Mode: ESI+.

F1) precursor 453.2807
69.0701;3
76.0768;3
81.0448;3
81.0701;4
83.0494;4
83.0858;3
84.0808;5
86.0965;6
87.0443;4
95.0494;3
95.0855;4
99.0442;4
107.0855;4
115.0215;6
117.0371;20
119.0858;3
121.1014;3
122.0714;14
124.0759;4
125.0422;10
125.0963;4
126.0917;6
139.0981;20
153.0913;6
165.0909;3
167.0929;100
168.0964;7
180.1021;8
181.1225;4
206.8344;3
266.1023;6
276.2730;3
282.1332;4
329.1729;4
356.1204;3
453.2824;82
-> Fragments with one fitting formula: 167.0929 C7H11N4O+, 153.0913 C9H13O2+, 139.0981 C6H11N4+, 126.0917 C7H12NO+, 122.0714 C6H8N3+, 86.0965 C5H12N+. tR 3.3 min.

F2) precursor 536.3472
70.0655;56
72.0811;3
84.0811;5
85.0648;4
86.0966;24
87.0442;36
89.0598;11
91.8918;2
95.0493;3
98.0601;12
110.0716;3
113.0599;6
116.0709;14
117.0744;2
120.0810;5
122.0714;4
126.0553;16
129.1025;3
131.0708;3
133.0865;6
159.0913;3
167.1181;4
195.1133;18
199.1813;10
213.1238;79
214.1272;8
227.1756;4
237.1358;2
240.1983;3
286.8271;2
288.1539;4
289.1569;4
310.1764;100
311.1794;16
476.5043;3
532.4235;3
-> Ion C27H46N5O6+, likely [M+H]+ of C27H45N5O6; structure open. Likely class: Polypeptides. tR 2.6 min.
Peak formulas, by exact mass: 70.0655: C4H8N+; 84.0811: C5H10N+; 86.0966: C5H12N+; 87.0442: C4H7O2+; 98.0601: C5H8NO+; 113.0599: C6H9O2+; 116.0709: C5H10NO2+; 120.0810: C8H10N+; 122.0714: C6H8N3+; 126.0553: C6H8NO2+; 167.1181: C9H15N2O+; 195.1133: C10H15N2O2+; 199.1813: C11H23N2O+; 213.1238: C10H17N2O3+; 227.1756: C12H23N2O2+; 310.1764: C15H24N3O4+

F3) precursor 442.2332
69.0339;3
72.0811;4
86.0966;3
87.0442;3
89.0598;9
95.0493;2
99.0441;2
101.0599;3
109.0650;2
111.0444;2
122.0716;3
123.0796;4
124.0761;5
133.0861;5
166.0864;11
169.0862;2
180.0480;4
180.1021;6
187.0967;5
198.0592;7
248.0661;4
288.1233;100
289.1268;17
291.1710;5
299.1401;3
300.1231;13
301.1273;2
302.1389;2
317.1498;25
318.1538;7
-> Fragments with one fitting formula: 133.0861 C6H13O3+, 89.0598 C4H9O2+. tR 3.0 min.

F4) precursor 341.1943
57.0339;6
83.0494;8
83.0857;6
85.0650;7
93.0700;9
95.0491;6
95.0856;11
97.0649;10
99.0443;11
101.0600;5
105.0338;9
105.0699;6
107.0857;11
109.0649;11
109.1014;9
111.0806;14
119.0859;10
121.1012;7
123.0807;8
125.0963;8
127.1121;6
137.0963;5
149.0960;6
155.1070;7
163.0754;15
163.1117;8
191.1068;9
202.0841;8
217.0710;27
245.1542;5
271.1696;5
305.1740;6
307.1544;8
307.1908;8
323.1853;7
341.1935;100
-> Losses from the precursor: 2 H2O to 305.1740. Fragments with one fitting formula: 163.1117 C11H15O+, 155.1070 C9H15O2+, 149.0960 C10H13O+, 137.0963 C9H13O+, 127.1121 C8H15O+, 125.0963 C8H13O+, 123.0807 C8H11O+, 121.1012 C9H13+, 119.0859 C9H11+, 111.0806 C7H11O+, 109.1014 C8H13+, 109.0649 C7H9O+, 107.0857 C8H11+, 105.0699 C8H9+, 101.0600 C5H9O2+, 99.0443 C5H7O2+, 97.0649 C6H9O+, 95.0856 C7H11+, 95.0491 C6H7O+, 93.0700 C7H9+, 85.0650 C5H9O+, 83.0857 C6H11+, 83.0494 C5H7O+, 57.0339 C3H5O+. tR 3.4 min.

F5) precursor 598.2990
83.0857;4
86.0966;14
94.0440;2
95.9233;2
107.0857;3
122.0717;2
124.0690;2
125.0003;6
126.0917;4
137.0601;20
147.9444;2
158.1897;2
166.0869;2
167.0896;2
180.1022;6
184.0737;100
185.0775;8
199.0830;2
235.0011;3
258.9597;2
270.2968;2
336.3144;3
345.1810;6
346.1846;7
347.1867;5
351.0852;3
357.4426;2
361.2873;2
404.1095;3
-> Fragments with one fitting formula: 137.0601 C8H9O2+, 86.0966 C5H12N+. tR 3.5 min.

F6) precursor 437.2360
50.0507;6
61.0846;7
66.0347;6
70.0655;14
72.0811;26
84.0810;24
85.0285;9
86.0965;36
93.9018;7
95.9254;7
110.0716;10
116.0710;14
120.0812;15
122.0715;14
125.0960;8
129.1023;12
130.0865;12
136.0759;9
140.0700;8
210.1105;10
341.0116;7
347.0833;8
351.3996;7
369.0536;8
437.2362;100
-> Fragments with one fitting formula: 136.0759 C8H10NO+, 130.0865 C6H12NO2+, 129.1023 C6H13N2O+, 125.0960 C8H13O+, 122.0715 C6H8N3+, 120.0812 C8H10N+, 116.0710 C5H10NO2+, 110.0716 C5H8N3+, 86.0965 C5H12N+, 85.0285 C4H5O2+, 84.0810 C5H10N+, 72.0811 C4H10N+, 70.0655 C4H8N+. Commonly read as 136.0759 (tyrosine immonium), 120.0812 (phenylalanine immonium), 110.0716 (histidine immonium), though other structures fit. tR 2.5 min.

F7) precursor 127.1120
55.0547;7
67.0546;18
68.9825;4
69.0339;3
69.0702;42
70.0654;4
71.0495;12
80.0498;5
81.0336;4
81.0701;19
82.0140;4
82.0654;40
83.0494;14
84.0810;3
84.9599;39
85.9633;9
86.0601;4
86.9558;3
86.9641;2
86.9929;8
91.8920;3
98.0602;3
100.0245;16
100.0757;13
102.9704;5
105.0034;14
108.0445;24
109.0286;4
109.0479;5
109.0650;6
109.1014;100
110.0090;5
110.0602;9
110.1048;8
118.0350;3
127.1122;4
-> Ion C8H15O+, likely [M+H]+ of C8H14O; structure open. tR 2.8 min.
Chance of each structure for C8H14O [M+H]+: sulcatone, CC(=O)CCC=C(C)C: 16%; 5-Octen-2-one, CCC=CCCC(C)=O: 16%; 5-Methyl-5-hepten-2-one, CC=C(C)CCC(C)=O: 5%; something else: 63%
Peak formulas, by exact mass: 55.0547: C4H7+ loss of C4H8O; 67.0546: C5H7+ loss of C3H8O; 69.0702: C5H9+ loss of C3H6O; 71.0495: C4H7O+ loss of C4H8; 81.0701: C6H9+ loss of C2H6O; 83.0494: C5H7O+ loss of C3H8; 109.1014: C8H13+ loss of H2O; 127.1122: precursor

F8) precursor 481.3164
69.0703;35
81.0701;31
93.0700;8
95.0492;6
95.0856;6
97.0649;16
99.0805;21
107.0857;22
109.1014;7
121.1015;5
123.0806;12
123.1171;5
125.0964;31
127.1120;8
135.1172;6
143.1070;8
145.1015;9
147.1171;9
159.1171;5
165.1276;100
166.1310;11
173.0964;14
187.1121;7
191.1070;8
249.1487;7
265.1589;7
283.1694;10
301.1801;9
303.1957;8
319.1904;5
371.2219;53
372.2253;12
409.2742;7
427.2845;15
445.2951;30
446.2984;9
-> [M+H]+ of C27H44O7, probably Ecdysterone, CC(C)(O)CCC(O)C(C)(O)C1CCC2(O)C3=CC(=O)C4CC(O)C(O)CC4(C)C3CCC12C. Likely class: Steroids and steroid derivatives. tR 2.8 min.
Chance of each structure for C27H44O7 [M+H]+: Ecdysterone, CC(C)(O)CCC(O)C(C)(O)C1CCC2(O)C3=CC(=O)C4CC(O)C(O)CC4(C)C3CCC12C: 75%; CC(C)(O)CCC(O)C(C)(O)C1CCC(=O)C23CC(=O)C4CC(O)C(O)CC4(C)C2CCC13C: 3%; something else: 22%
Peak formulas, by exact mass: 69.0703: C5H9+; 81.0701: C6H9+; 93.0700: C7H9+; 95.0492: C6H7O+; 95.0856: C7H11+; 97.0649: C6H9O+; 99.0805: C6H11O+; 107.0857: C8H11+; 109.1014: C8H13+; 121.1015: C9H13+; 123.0806: C8H11O+; 123.1171: C9H15+; 125.0964: C8H13O+; 127.1120: C8H15O+; 135.1172: C10H15+; 143.1070: C8H15O2+; 145.1015: C11H13+; 147.1171: C11H15+; 159.1171: C12H15+; 165.1276: C11H17O+; 173.0964: C12H13O+; 187.1121: C13H15O+; 191.1070: C12H15O2+; 249.1487: C15H21O3+; 303.1957: C19H27O3+; 319.1904: C19H27O4+; 409.2742: C27H37O3+ loss of H8O4; 427.2845: C27H39O4+ loss of 3 H2O; 445.2951: C27H41O5+ loss of 2 H2O

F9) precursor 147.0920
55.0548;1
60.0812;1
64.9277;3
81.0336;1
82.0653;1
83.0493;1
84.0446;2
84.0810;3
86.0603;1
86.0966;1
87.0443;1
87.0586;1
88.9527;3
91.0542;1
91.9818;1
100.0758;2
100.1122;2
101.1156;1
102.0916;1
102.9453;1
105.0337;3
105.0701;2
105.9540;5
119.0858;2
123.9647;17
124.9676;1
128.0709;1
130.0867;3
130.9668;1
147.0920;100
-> Best ion formula, uncertain: C9H11N2+. Possibly formed in the source. tR 2.3 min.

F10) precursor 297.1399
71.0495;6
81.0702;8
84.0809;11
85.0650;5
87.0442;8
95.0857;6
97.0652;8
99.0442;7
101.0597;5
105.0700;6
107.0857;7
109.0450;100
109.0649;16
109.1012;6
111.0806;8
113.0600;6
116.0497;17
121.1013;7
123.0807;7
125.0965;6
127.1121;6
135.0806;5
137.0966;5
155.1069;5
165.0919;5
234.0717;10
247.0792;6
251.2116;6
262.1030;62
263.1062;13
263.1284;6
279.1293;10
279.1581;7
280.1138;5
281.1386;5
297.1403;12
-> [M+H]+ of C18H17FN2O, probably Didesmethyl-citalopram, N#Cc1ccc2c(c1)COC2(CCCN)c1ccc(F)cc1. tR 3.4 min.
Chance of each structure for C18H17FN2O [M+H]+: Didesmethyl-citalopram, N#Cc1ccc2c(c1)COC2(CCCN)c1ccc(F)cc1: 78%; [C-]#[N+]c1ccc2c(c1)COC2(CCCN)c1ccc(F)cc1: 17%; something else: 5%
Peak formulas, by exact mass: 71.0495: C4H7O+; 81.0702: C6H9+; 84.0809: C5H10N+; 85.0650: C5H9O+; 95.0857: C7H11+; 97.0652: C6H9O+; 105.0700: C8H9+; 107.0857: C8H11+; 109.0450: C7H6F+ fluorobenzyl; 109.0649: C7H9O+; 109.1012: C8H13+; 111.0806: C7H11O+; 116.0497: C8H6N+; 121.1013: C9H13+; 123.0807: C8H11O+; 125.0965: C8H13O+; 135.0806: C9H11O+; 137.0966: C9H13O+; 234.0717: C16H9FN+ loss of C2H9NO; 262.1030: C18H13FN+ loss of H2O + NH3; 279.1293: C18H16FN2+ loss of H2O; 280.1138: C18H15FNO+ loss of NH3; 297.1403: precursor

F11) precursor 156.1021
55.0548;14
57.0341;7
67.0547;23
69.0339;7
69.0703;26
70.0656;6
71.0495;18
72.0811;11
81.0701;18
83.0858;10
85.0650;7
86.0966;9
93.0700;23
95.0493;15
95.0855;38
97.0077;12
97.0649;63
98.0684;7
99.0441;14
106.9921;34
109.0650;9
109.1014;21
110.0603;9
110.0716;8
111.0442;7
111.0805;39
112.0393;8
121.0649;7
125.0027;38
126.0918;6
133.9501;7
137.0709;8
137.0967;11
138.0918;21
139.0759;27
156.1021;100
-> Ion C8H14NO2+, likely [M+H]+ of C8H13NO2; structure open. tR 2.6 min.
Peak formulas, by exact mass: 55.0548: C4H7+; 57.0341: C3H5O+ loss of C5H9NO; 67.0547: C5H7+ loss of C3H7NO2; 69.0339: C4H5O+ loss of C4H9NO; 69.0703: C5H9+ loss of C3H5NO2; 70.0656: C4H8N+ loss of C4H6O2; 71.0495: C4H7O+ loss of C4H7NO; 72.0811: C4H10N+ loss of C4H4O2; 81.0701: C6H9+ loss of C2H5NO2; 83.0858: C6H11+ loss of C2H3NO2; 85.0650: C5H9O+ loss of C3H5NO; 86.0966: C5H12N+ loss of C3H2O2; 93.0700: C7H9+ loss of CH5NO2; 95.0493: C6H7O+ loss of C2H7NO; 95.0855: C7H11+ loss of CH3NO2; 97.0649: C6H9O+ loss of C2H5NO; 99.0441: C5H7O2+ loss of C3H7N; 109.0650: C7H9O+ loss of CH5NO; 110.0603: C6H8NO+ loss of C2H6O; 111.0442: C6H7O2+ loss of C2H7N; 111.0805: C7H11O+ loss of CH3NO; 112.0393: C5H6NO2+ loss of C3H8; 121.0649: C8H9O+ loss of H2O + NH3; 126.0918: C7H12NO+ loss of CH2O; 138.0918: C8H12NO+ loss of H2O; 139.0759: C8H11O2+ loss of NH3; 156.1021: precursor

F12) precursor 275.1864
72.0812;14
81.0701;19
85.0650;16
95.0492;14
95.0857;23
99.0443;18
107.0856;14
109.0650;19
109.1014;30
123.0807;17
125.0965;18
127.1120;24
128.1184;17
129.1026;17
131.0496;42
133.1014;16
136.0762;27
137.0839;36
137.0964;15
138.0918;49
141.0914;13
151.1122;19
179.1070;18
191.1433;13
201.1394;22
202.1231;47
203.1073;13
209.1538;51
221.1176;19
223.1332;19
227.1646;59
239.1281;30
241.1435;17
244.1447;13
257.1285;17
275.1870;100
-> Losses from the precursor: CH5N to 244.1447. Fragments with one fitting formula: 141.0914 C8H13O2+, 138.0918 C8H12NO+, 136.0762 C8H10NO+, 129.1026 C6H13N2O+, 128.1184 C6H14N3+, 127.1120 C8H15O+, 125.0965 C8H13O+, 109.1014 C8H13+, 99.0443 C5H7O2+, 95.0857 C7H11+, 85.0650 C5H9O+, 81.0701 C6H9+, 72.0812 C4H10N+. Commonly read as 136.0762 (tyrosine immonium), though other structures fit. tR 2.9 min.

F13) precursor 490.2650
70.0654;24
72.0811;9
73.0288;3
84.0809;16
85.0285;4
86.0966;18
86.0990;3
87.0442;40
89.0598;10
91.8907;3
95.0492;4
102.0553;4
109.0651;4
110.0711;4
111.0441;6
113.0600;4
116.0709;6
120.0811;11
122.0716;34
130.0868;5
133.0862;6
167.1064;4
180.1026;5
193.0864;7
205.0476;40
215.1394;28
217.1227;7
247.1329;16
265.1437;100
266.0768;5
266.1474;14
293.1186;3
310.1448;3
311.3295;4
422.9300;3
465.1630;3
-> Best ion formula, uncertain: C23H40NO10+. tR 2.5 min.
Peak formulas, by exact mass: 87.0442: C4H7O2+; 89.0598: C4H9O2+; 109.0651: C7H9O+; 111.0441: C6H7O2+; 113.0600: C6H9O2+; 133.0862: C6H13O3+; 180.1026: C10H14NO2+; 193.0864: C11H13O3+; 217.1227: C14H17O2+; 247.1329: C15H19O3+; 265.1437: C15H21O4+

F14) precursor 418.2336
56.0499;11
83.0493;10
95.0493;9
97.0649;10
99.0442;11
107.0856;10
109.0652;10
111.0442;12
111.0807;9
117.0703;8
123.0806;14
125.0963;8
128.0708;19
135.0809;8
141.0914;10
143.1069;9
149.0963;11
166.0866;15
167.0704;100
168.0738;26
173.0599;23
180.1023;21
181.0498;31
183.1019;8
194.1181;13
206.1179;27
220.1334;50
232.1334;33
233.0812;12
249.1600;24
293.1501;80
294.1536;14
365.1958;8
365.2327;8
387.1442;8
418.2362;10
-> Tentative formulas, best first: C22H32N3O5+ 0.65. If right, neutral C22H31N3O5, [M+H]+. Assuming C22H32N3O5+: peaks explained: 293.1501 C15H21N2O4+, 249.1600 C14H21N2O2+, 233.0812 C13H13O4+, 232.1334 C14H18NO2+, 220.1334 C13H18NO2+, 206.1179 C12H16NO2+, 194.1181 C11H16NO2+, 183.1019 C10H15O3+, 181.0498 C9H9O4+, 180.1023 C10H14NO2+, 173.0599 C11H9O2+, 167.0704 C9H11O3+, 166.0866 C9H12NO2+, 149.0963 C10H13O+, 143.1069 C8H15O2+, 141.0914 C8H13O2+, 135.0809 C9H11O+, 128.0708 C6H10NO2+, 125.0963 C8H13O+, 123.0806 C8H11O+, 117.0703 C9H9+, 111.0807 C7H11O+, 111.0442 C6H7O2+, 109.0652 C7H9O+, 107.0856 C8H11+, 99.0442 C5H7O2+, 97.0649 C6H9O+, 95.0493 C6H7O+, 83.0493 C5H7O+, 56.0499 C3H6N+. tR 3.1 min.

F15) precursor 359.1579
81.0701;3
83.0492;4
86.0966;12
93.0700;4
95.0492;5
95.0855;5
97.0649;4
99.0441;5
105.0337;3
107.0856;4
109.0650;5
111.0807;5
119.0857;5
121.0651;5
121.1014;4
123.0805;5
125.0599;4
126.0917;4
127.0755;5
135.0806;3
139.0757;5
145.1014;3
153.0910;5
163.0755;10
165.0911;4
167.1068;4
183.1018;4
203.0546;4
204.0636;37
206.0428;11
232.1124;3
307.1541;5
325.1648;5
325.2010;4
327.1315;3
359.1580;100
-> Best ion formula, uncertain: C17H24N2NaO5+. This ion alone may not settle the call. tR 3.0 min.
Peak formulas, by exact mass: 81.0701: C6H9+; 83.0492: C5H7O+; 86.0966: C5H12N+; 93.0700: C7H9+; 95.0492: C6H7O+; 95.0855: C7H11+; 97.0649: C6H9O+; 99.0441: C5H7O2+; 105.0337: C7H5O+; 107.0856: C8H11+; 109.0650: C7H9O+; 111.0807: C7H11O+; 119.0857: C9H11+; 121.0651: C8H9O+; 121.1014: C9H13+; 123.0805: C8H11O+; 125.0599: C7H9O2+; 126.0917: C7H12NO+; 127.0755: C7H11O2+; 135.0806: C9H11O+; 139.0757: C8H11O2+; 145.1014: C11H13+; 153.0910: C9H13O2+; 163.0755: C10H11O2+; 165.0911: C10H13O2+; 167.1068: C10H15O2+; 183.1018: C10H15O3+; 204.0636: C9H11NNaO3+; 206.0428: C8H9NNaO4+; 307.1541: C17H23O5+ loss of HN2Na; 327.1315: C16H20N2NaO4+ loss of CH4O; 359.1580: precursor

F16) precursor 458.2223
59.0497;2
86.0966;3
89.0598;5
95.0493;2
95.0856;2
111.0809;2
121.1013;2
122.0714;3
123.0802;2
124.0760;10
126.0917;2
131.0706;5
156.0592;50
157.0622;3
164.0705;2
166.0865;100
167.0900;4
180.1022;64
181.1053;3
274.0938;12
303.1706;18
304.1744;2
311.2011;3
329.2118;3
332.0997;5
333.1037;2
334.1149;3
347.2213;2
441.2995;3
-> Fragments with one fitting formula: 131.0706 C6H11O3+, 124.0760 C7H10NO+. tR 3.0 min.

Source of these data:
Sample origin: Homo sapiens
Mass spectrometer: Q Exactive
Study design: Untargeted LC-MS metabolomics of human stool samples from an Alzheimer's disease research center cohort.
Run details: material: stool
Data set: U19 Stanford ADRC Samples
Keywords: metabolomics, stool samples
Accession: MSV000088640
